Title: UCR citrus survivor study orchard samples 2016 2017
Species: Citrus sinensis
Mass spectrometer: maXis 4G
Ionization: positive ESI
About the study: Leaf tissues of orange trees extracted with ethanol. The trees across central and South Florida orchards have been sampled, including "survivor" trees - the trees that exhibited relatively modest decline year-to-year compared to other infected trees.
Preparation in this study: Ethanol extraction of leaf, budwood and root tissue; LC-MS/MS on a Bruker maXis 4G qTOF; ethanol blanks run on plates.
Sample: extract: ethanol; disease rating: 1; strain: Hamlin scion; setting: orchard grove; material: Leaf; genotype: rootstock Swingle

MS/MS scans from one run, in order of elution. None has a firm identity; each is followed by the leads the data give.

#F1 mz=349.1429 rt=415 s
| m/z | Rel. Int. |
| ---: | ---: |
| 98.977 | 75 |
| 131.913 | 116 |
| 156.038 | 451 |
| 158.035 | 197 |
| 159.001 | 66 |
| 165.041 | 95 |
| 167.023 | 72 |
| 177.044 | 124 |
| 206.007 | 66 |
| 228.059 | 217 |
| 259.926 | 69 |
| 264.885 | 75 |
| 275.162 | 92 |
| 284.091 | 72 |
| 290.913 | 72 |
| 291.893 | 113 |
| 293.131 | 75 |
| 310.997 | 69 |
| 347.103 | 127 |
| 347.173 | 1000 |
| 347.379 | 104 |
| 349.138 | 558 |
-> Tentative composition C20H22NaO4+. This ion alone may not settle the call.

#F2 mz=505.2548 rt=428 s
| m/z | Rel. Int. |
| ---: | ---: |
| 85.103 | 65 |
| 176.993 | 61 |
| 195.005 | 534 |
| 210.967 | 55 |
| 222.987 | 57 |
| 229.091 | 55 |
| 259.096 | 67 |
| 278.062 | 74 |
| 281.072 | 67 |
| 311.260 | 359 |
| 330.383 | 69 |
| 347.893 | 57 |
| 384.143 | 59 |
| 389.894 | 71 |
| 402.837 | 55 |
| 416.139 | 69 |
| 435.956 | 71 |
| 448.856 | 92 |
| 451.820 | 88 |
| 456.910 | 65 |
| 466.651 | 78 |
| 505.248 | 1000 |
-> Tentative composition C22H43NaO9P+. A better scan would help confirm this.

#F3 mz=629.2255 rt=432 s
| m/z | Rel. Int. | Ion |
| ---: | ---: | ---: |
| 358.294 | 150 |  |
| 382.813 | 139 |  |
| 425.155 | 135 | C22H26NaO7+ |
| 441.193 | 234 |  |
| 453.159 | 150 |  |
| 456.175 | 132 |  |
| 458.197 | 146 |  |
| 468.187 | 212 |  |
| 469.179 | 385 | C24H30NaO8+ |
| 481.151 | 227 |  |
| 497.173 | 176 | C25H30NaO9+ |
| 524.795 | 161 |  |
| 541.208 | 212 |  |
| 542.223 | 234 |  |
| 569.201 | 1000 |  |
| 570.218 | 253 |  |
| 571.208 | 253 |  |
| 571.993 | 139 |  |
| 573.244 | 139 |  |
| 586.830 | 132 |  |
| 598.204 | 256 |  |
| 618.521 | 223 |  |
-> Tentative composition C30H38NaO13+. A better scan would help confirm this. (p = 0.74)
